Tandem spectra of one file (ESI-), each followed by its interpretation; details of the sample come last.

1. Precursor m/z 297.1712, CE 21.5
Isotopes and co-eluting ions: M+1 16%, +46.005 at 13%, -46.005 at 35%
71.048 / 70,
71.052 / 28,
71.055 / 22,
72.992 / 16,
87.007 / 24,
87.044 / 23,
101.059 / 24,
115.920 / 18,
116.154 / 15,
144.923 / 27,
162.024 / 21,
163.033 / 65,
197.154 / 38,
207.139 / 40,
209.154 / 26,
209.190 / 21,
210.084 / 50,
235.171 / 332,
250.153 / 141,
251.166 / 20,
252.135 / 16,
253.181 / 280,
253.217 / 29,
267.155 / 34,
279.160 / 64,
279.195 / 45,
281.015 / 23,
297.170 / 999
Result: Ion formula probably C16H25O5-. A better scan would help confirm this. RT 68 s.
Assigned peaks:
- 297.170 C16H25O5- (precursor)
- 279.160 C16H23O4-
- 253.181 C15H25O3-
- 251.166 C15H23O3-
- 235.171 C15H23O2-
- 209.190 C14H25O-
- 207.139 C13H19O2-

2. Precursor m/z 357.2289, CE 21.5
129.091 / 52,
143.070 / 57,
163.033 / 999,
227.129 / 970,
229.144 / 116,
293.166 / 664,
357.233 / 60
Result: Ion formula C19H33O6-; adduct and structure open. Another ion of the same compound would help confirm this. Some main peaks are unassigned, so the spectrum may be mixed. The spectrum may be mixed. RT 68 s.

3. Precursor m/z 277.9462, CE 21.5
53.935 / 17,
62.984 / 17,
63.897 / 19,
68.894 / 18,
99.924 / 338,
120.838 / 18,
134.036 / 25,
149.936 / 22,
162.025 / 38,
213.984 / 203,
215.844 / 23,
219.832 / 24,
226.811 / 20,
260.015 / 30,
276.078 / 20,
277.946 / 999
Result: Reads as inorganic or metal-containing ion. RT 85 s.

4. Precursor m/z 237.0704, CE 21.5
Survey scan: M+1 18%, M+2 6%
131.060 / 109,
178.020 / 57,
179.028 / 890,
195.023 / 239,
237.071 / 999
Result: Ion formula probably C11H13N2O2S-. RT 67 s.
Assigned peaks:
- 237.071 C11H13N2O2S- (precursor)
- 195.023 C8H7N2O2S-
- 179.028 C8H7N2OS-

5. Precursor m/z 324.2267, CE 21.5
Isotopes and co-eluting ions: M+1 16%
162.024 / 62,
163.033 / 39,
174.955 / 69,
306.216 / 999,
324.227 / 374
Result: Ion formula C19H31O4-; adduct and structure open. The selected precursor is its M+1 isotope peak. RT 108 s.

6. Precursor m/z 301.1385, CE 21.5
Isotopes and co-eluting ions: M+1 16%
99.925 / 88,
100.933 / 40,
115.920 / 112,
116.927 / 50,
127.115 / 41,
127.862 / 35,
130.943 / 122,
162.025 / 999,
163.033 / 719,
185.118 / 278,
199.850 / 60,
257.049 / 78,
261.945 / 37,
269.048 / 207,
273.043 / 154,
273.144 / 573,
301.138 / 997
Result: Ion formula probably C17H21N2OS-. RT 95 s.

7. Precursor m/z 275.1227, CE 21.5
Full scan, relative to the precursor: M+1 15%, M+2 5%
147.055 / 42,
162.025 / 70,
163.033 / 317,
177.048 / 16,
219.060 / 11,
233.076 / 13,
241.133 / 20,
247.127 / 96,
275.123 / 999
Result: Likely formula C15H20N2OS ([M-H]-, ion C15H19N2OS-). RT 74 s.
Assigned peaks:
- 275.123 C15H19N2OS- (precursor)
- 247.127 C14H19N2S-
- 233.076 C12H13N2OS-
- 163.033 C8H7N2S-
Chance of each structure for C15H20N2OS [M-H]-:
- Cc1cc(C)c(C#N)c(SCC2(O)CCCCC2)n1: 0.10
- 3-(2-hydroxycycloheptyl)-7-methyl-1H-benzimidazole-2-thione, Cc1cccc2c1[nH]c(=S)n2C1CCCCCC1O: 0.04
- 3-(2-hydroxycycloheptyl)-5-methyl-1H-benzimidazole-2-thione, Cc1ccc2[nH]c(=S)n(C3CCCCCC3O)c2c1: 0.03
- 3-(2-hydroxycycloheptyl)-6-methyl-1H-benzimidazole-2-thione, Cc1ccc2c(c1)[nH]c(=S)n2C1CCCCCC1O: 0.03
- something else: 0.80

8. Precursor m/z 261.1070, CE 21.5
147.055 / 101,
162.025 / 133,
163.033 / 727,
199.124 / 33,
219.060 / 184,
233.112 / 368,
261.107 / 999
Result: Neutral losses: CO to 233.112. No confident formula. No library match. The spectrum may be mixed. RT 70 s.

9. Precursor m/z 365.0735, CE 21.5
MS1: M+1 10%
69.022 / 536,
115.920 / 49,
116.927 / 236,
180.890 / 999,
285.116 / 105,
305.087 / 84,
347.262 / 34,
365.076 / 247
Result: Reads as inorganic or metal-containing ion. RT 92 s.

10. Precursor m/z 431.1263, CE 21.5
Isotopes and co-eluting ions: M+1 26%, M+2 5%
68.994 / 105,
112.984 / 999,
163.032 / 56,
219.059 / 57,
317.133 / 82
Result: Ion formula probably C19H22F3N2O4S-. Another ion of the same compound would help confirm this. RT 102 s.

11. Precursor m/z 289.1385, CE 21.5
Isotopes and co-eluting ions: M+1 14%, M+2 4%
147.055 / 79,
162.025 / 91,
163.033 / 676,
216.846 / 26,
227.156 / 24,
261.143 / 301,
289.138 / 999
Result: Likely formula C16H22N2OS ([M-H]-, ion C16H21N2OS-). RT 94 s.
Assigned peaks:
- 289.138 C16H21N2OS- (precursor)
- 261.143 C15H21N2S-
- 163.033 C8H7N2S-

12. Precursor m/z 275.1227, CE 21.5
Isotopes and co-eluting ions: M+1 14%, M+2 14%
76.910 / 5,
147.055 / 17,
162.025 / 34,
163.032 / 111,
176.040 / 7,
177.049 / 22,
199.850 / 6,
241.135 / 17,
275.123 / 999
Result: Likely formula C15H20N2OS ([M-H]-, ion C15H19N2OS-). RT 97 s.

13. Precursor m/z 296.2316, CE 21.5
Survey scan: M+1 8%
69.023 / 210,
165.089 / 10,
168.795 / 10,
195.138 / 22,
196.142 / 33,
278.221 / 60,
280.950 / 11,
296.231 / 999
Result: Ion formula C18H31O3-; adduct and structure open. The selected precursor is its M+1 isotope peak. RT 105 s.

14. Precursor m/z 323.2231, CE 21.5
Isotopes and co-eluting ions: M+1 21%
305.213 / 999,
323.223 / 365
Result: Likely formula C19H32O4 ([M-H]-, ion C19H31O4-). A better scan would help confirm this. RT 96 s.
Assigned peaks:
- 323.223 C19H31O4- (precursor)
- 305.213 C19H29O3-
Chance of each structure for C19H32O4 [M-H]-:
- CC12CCC3C(CCC4CCCCC43C)C1C(O)(O)C(O)(O)C2: 0.08
- something else: 0.92

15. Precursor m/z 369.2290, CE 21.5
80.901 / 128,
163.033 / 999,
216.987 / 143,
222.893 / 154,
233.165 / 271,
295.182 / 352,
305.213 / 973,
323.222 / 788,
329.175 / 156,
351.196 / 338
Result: Ion formula probably C20H33O6-. The spectrum may be mixed. RT 97 s.

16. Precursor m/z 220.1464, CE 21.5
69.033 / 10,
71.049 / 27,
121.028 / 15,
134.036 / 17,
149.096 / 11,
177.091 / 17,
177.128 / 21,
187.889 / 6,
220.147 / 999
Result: Candidate ion formulas, none certain: C12H18N3O-, score 0.34. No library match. RT 69 s.

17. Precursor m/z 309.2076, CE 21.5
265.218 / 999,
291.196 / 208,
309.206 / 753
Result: Likely formula C18H30O4 ([M-H]-, ion C18H29O4-). The spectrum may be mixed. RT 108 s.
Assigned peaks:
- 309.206 C18H29O4- (precursor)
- 291.196 C18H27O3-
- 265.218 C17H29O2-

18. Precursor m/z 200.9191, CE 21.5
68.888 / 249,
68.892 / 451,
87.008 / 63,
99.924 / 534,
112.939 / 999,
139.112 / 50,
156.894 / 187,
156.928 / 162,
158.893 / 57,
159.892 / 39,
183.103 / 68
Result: Reads as inorganic or metal-containing ion. The spectrum may be mixed. RT 95 s.

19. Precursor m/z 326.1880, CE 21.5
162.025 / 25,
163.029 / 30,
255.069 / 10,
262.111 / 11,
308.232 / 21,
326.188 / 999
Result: Ion formula probably C18H29O3S-. The selected precursor is its M+1 isotope peak. RT 106 s.

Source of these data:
Organism or sample type: Solanum lycopersicum
Instrument: Thermo Q Exactive Plus Orbitrap
Material: roots
Treatment: control (no waterlogging)
Method: C30 reversed phase, negative mode
Extract: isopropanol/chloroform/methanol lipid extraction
Strain: Moneymaker
Title: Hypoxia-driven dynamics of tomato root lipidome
